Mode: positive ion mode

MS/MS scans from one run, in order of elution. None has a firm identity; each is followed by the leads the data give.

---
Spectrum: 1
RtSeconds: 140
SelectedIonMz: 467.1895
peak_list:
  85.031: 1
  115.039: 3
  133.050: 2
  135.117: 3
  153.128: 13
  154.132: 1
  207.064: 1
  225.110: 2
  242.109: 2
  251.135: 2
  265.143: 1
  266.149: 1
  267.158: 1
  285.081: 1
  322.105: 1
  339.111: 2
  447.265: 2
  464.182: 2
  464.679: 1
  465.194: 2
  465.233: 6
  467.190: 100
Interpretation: Tentative composition C21H32NaO10+. A better scan would help confirm this. (p = 0.79).
Fragment ions: 115.039 C5H7O3+; 133.050 C5H9O4+; 135.117 C10H15+; 153.128 C10H17O+; 225.110 C10H18NaO4+; 242.109 C19H14+•; 265.143 C15H21O4+; 267.158 C13H24NaO4+; 285.081 C9H17O10+; 467.190 precursor

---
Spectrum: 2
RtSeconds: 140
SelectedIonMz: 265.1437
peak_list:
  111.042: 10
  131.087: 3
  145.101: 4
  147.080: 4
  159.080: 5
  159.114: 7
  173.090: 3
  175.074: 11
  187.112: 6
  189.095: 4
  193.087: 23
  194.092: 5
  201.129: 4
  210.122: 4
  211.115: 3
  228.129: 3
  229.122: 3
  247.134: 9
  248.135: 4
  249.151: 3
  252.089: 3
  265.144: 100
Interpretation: The ion is C15H21O4+. A better scan would help confirm this.

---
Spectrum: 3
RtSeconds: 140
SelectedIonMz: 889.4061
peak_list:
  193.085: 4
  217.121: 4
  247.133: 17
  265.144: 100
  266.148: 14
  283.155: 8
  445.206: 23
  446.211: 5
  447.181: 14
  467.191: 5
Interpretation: Tentative composition C42H65O20+. (p = 0.68).
Fragment ions: 193.085 C11H13O3+; 247.133 C15H19O3+; 265.144 C15H21O4+; 283.155 C15H23O5+; 445.206 C21H33O10+; 447.181 C27H27O6+; 467.191 C23H31O10+

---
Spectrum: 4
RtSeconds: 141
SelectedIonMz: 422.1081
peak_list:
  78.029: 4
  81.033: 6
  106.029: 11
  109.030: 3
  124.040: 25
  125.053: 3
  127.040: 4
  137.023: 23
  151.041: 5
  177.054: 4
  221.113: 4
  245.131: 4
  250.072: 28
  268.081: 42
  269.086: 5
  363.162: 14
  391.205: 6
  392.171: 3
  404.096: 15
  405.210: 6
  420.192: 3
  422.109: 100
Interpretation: C19H20NO10+; most likely C19H19NO10 as [M+H]+. No structure assigned. A better scan would help confirm this. (p = 0.92).
Fragment ions: 81.033 C5H5O+; 106.029 C6H4NO+; 124.040 C6H6NO2+; 127.040 C6H7O3+; 137.023 C7H5O3+; 250.072 C12H12NO5+; 268.081 C12H14NO6+; 404.096 C19H18NO9+; 422.109 precursor

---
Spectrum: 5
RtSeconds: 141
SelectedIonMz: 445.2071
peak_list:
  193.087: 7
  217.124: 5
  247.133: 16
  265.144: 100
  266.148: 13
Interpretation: Likely dihydrophaseic acid 4-O-glucoside, CC(C=CC1(O)C2(C)COC1(C)CC(OC1OC(CO)C(O)C(O)C1O)C2)=CC(=O)O or a close isomer (C21H32O10, [M+H]+). Likely class: Prenol lipids. (p = 0.71).
Structure candidates for C21H32O10 [M+H]+, most likely first: dihydrophaseic acid 4-O-glucoside, CC(C=CC1(O)C2(C)COC1(C)CC(OC1OC(CO)C(O)C(O)C1O)C2)=CC(=O)O, p=0.71; CC1C2(OC3OC(CO)C(O)C(O)C3O)CC34CC(=O)OC3(CC(O)C4C)C1(C)CO2, p=0.09; not listed, p=0.20
Fragment ions: 247.133 C15H19O3+; 265.144 C15H21O4+

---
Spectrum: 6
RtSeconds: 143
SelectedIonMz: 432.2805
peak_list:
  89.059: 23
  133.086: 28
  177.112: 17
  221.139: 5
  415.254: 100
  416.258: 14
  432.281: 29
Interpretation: Likely Nonaethylene glycol, OCCOCCOCCOCCOCCOCCOCCOCCOCCO (C18H38O10, [M+NH4]+). Likely class: Organooxygen compounds. (p = 0.87).
Structure candidates for C18H38O10 [M+NH4]+, most likely first: Nonaethylene glycol, OCCOCCOCCOCCOCCOCCOCCOCCOCCO, p=0.87; not listed, p=0.13
Fragment ions: 89.059 C4H9O2+ (piece *CCOCCO); 221.139 C10H21O5+ (piece *CCOCCOCCOCCOCCO); 415.254 C18H39O10+; 432.281 precursor

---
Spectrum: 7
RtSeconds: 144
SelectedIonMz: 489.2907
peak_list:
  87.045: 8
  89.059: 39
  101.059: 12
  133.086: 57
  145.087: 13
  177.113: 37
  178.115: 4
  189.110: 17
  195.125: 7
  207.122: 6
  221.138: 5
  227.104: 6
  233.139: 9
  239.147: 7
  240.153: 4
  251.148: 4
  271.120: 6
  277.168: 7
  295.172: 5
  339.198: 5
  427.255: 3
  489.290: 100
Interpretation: The ion is C21H45O12+. A better scan would help confirm this. (p = 0.91).
Structure candidates for C21H44O12 [M+H]+, most likely first: OCCOCCOCC(COCCOCCO)(COCCOCCO)COCCOCCO, p=0.31; OCCOCCOCCOCC(COCCOCCOCCO)OCCOCCOCCO, p=0.06; COC(O)COCCOCCOCCOCCOCCOCCOCCOCCOCCO, p=0.04; not listed, p=0.59
Fragment ions: 87.045 C4H7O2+; 89.059 C4H9O2+; 101.059 C5H9O2+; 221.138 C10H21O5+; 233.139 C11H21O5+; 427.255 C19H39O10+; 489.290 precursor

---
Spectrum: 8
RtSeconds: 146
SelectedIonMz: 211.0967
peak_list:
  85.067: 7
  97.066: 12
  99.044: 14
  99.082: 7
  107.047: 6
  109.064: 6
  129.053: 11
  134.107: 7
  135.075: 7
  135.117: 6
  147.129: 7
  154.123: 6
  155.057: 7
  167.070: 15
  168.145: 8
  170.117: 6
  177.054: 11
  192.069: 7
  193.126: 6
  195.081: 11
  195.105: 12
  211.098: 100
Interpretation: The ion is C11H15O4+.

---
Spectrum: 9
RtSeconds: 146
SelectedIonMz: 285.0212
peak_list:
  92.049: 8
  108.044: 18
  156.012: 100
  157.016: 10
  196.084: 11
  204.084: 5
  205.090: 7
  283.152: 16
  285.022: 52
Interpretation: [M+H]+ of C10H9ClN4O2S; best candidate, uncertain: Sulfaclozine, Nc1ccc(S(=O)(=O)Nc2cncc(Cl)n2)cc1. Likely class: Benzene and substituted derivatives. A better scan would help confirm this. (p = 0.54).
Structure candidates for C10H9ClN4O2S [M+H]+, most likely first: Sulfaclozine, Nc1ccc(S(=O)(=O)Nc2cncc(Cl)n2)cc1, p=0.54; Sulfachloropyridazine, Nc1ccc(S(=O)(=O)Nc2ccc(Cl)nn2)cc1, p=0.32; not listed, p=0.14
Fragment ions: 92.049 C6H6N+; 108.044 C6H6NO+; 156.012 C6H6NO2S+; 285.022 precursor

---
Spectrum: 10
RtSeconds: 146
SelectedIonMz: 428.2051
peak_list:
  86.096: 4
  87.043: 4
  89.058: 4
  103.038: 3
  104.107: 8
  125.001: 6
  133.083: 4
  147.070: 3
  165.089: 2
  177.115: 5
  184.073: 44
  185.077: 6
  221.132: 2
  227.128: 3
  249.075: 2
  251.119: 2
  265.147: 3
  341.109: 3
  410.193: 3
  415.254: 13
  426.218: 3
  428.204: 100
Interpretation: A weak lead: LPC 9:1;O2, C17H34NO9P, [M+H]+. A better scan would help confirm this. (p = 0.69).
Fragment ions: 87.043 C4H7O2+; 104.107 C5H14NO+; 184.073 C9H12O4+•; 221.132 C17H17+; 227.128 C12H19O4+; 249.075 C6H18O8P+; 410.193 C17H33NO8P+; 428.204 precursor

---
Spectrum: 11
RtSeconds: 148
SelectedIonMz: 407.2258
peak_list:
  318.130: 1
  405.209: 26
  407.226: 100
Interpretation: Tentative composition C17H36NaO9+. Another ion of the same compound would help confirm this.

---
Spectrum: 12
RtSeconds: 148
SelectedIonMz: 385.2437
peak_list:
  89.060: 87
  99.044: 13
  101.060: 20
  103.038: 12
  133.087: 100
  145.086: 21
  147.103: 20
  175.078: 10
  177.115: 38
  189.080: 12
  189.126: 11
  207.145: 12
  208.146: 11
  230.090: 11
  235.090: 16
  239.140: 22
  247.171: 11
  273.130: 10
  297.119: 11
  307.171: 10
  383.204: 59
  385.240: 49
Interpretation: C17H37O9+; most likely C17H36O9 as [M+H]+. No structure assigned. A better scan would help confirm this. (p = 0.78).
Structure candidates for C17H36O9 [M+H]+, most likely first: COCCOCCOCCOCCOCCOCCOCCOCCO, p=0.26; OCCOCCCOCCOCCOCCOCCOCCOCCO (in silico), p=0.07; CC(O)COCCOCCOCCOCCOCCOCCOCCO, p=0.03; not listed, p=0.64
Fragment ions: 89.060 C4H9O2+; 99.044 C5H7O2+; 101.060 C5H9O2+; 145.086 C7H13O3+; 147.103 C7H15O3+; 208.146 C13H20O2+•; 385.240 precursor

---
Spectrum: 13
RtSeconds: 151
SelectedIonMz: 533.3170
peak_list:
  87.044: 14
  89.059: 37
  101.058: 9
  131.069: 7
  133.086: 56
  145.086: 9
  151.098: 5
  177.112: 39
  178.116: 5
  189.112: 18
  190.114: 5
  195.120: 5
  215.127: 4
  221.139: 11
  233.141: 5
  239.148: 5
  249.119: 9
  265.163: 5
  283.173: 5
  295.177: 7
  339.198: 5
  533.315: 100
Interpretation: Tentative composition C23H49O13+. A better scan would help confirm this. (p = 0.73).
Structure candidates for C23H48O13 [M+H]+, most likely first: OCCOCCOCCOCC(COCCOCCO)(COCCOCCO)COCCOCCO, p=0.24; COC(O)COCCOCCOCCOCCOCCOCCOCCOCCOCCOCCO, p=0.07; not listed, p=0.69
Fragment ions: 87.044 C4H7O2+; 145.086 C7H13O3+; 189.112 C9H17O4+; 221.139 C10H21O5+; 533.315 precursor

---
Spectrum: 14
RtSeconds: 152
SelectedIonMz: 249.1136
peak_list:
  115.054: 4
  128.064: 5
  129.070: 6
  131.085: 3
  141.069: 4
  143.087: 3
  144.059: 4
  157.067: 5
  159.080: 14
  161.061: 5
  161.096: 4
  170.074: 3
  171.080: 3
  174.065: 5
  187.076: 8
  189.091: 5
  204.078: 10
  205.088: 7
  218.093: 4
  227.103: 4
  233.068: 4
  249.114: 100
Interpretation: By mass alone: 131.085 C10H11+, 129.070 C10H9+, 115.054 C9H7+.

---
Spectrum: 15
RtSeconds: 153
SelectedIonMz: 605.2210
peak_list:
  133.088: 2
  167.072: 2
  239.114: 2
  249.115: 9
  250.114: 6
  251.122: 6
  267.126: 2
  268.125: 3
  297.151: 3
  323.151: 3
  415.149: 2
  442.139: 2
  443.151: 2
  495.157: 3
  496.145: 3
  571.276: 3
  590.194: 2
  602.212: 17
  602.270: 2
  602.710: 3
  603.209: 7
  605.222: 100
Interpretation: The ion is C28H38NaO13+. A better scan would help confirm this.

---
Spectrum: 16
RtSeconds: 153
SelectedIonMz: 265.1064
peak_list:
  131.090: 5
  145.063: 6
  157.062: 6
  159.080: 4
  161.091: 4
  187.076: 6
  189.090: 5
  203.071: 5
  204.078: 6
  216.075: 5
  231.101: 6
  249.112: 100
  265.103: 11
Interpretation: Tentative composition C14H17O5+. A better scan would help confirm this.

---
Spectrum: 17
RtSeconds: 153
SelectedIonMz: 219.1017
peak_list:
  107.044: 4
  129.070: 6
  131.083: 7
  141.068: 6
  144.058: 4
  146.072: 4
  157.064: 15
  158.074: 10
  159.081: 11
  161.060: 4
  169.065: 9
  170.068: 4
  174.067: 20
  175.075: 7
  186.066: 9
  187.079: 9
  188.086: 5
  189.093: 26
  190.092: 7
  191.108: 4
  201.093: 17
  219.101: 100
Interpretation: The ion is C13H15O3+. A better scan would help confirm this.

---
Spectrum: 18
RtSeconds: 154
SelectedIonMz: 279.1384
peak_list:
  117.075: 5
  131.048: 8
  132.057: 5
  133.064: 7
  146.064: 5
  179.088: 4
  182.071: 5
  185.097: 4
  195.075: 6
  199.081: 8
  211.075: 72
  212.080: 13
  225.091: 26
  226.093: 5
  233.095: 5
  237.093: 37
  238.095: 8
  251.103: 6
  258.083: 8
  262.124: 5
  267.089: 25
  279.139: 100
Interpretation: Tentative composition C19H19O2+. A better scan would help confirm this. (p = 0.89).
Fragment ions: 131.048 C9H7O+; 185.097 C13H13O+; 211.075 C14H11O2+; 225.091 C15H13O2+; 233.095 C17H13O+; 279.139 precursor

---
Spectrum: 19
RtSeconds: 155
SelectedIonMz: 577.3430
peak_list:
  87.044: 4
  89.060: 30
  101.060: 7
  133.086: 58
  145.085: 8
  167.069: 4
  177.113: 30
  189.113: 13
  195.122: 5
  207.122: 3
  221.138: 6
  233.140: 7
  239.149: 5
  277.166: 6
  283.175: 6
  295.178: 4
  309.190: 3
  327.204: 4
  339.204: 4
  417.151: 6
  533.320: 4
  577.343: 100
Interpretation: C25H53O14+; most likely C25H52O14 as [M+H]+. No structure assigned. (p = 0.81).
Fragment ions: 87.044 C4H7O2+; 89.060 C4H9O2+; 101.060 C5H9O2+; 189.113 C9H17O4+; 207.122 C9H19O5+; 221.138 C10H21O5+; 233.140 C11H21O5+; 239.149 C10H23O6+; 277.166 C13H25O6+; 283.175 C12H27O7+; 309.190 C14H29O7+; 533.320 C23H49O13+; 577.343 precursor

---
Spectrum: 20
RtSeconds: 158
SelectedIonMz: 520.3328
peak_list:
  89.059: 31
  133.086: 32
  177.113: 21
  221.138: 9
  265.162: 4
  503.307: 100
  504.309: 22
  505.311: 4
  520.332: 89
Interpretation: Likely undecaethylene glycol, OCCOCCOCCOCCOCCOCCOCCOCCOCCOCCOCCO (C22H46O12, [M+NH4]+). Likely class: Organooxygen compounds. (p = 0.86).
Structure candidates for C22H46O12 [M+NH4]+, most likely first: undecaethylene glycol, OCCOCCOCCOCCOCCOCCOCCOCCOCCOCCOCCO, p=0.86; not listed, p=0.14
Fragment ions: 89.059 C4H9O2+ (piece *CCOCCO); 221.138 C10H21O5+ (piece *CCOCCOCCOCCOCCO); 503.307 C22H47O12+; 520.332 precursor

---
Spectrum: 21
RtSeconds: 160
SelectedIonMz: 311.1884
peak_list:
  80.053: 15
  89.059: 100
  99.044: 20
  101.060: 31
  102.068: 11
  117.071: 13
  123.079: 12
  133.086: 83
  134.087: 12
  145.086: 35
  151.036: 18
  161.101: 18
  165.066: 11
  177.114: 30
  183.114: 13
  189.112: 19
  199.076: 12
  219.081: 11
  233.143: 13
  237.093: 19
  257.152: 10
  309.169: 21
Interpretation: By mass alone: 117.071 C9H9+.

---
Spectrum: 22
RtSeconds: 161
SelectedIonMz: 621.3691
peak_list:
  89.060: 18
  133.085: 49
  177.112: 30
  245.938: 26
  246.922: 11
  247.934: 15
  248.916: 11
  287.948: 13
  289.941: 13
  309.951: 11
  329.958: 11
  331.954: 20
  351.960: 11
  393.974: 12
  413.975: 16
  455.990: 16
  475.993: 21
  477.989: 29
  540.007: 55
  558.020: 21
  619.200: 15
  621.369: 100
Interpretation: The ion is C27H57O15+. Some main peaks are unassigned, so the spectrum may be mixed.
